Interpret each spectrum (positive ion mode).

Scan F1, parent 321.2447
**+++ [> 30 %]** 321.242 [precursor]
**++ [10–30 %]** 151.112 [C10H15O+]
**+ [≤ 10 %]** 303.232 [C20H31O2+ (loss of H2O)] 109.101 [C8H13+] 107.085 [C8H11+] 261.222 [C18H29O+ (loss of C2H4O2)] 95.085 [C7H11+] 149.132 [C11H17+] 121.101 [C9H13+] 133.101 [C10H13+] 275.236 [C19H31O+ (loss of CH2O2)] 137.095 [C9H13O+] 119.086 [C9H11+] 147.116 [C11H15+] 135.117 [C10H15+] 149.095 [C10H13O+] 109.064 [C7H9O+] 123.117 [C9H15+] 93.070 [C7H9+] 304.234 123.080 [C8H11O+] 105.069 [C8H9+]
-> [M+H]+ of C20H32O3; best candidate, uncertain: 6-Oxocativic acid, CC1=CC(=O)C2C(C)(C)CCCC2(C)C1CCC(C)CC(=O)O. Estimated probability 0.55. Elutes at 24.8 min.
Ranked candidates for C20H32O3 [M+H]+: 6-Oxocativic acid, CC1=CC(=O)C2C(C)(C)CCCC2(C)C1CCC(C)CC(=O)O, p=55% | 12,15-Epoxy-13,14-dimethyloctadeca-12,14,16-trienoic acid, CC=Cc1oc(CCCCCCCCCCC(=O)O)c(C)c1C, p=15% | other, p=30%

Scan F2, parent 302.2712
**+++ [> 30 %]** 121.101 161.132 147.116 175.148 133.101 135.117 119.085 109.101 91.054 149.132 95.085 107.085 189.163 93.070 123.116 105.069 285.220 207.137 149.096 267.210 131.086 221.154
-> Tentative formulas, best first: C17H36NO3+ (score 0.56, explains 82%). The first would be C17H35NO3 as [M+H]+. Under C17H36NO3+: fragments: 189.163 C14H21+, 161.132 C12H17+, 149.132 C11H17+, 149.096 C10H13O+, 147.116 C11H15+, 135.117 C10H15+, 133.101 C10H13+, 131.086 C10H11+, 123.116 C9H15+, 121.101 C9H13+, 119.085 C9H11+, 109.101 C8H13+, 107.085 C8H11+, 105.069 C8H9+, 95.085 C7H11+, 93.070 C7H9+, 91.054 C7H7+. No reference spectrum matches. Elutes at 25.3 min.

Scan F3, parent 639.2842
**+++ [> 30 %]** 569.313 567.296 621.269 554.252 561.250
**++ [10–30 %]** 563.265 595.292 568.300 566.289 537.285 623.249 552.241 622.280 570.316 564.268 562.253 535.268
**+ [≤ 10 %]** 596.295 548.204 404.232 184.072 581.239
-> Mass differences fit H2O to 621.269, CO2 to 595.292. No confident formula. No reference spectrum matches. Elutes at 25.4 min.

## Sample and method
Source given for the study: freshwater phytoplankton environmental sample
Instrument: impact
Setting: eutrophic fishpond
Method: C18 reversed-phase, ESI positive, Bruker Impact HD QTOF
Extract: 75% methanol in water
Material: plankton net biomass from pond surface water
Title: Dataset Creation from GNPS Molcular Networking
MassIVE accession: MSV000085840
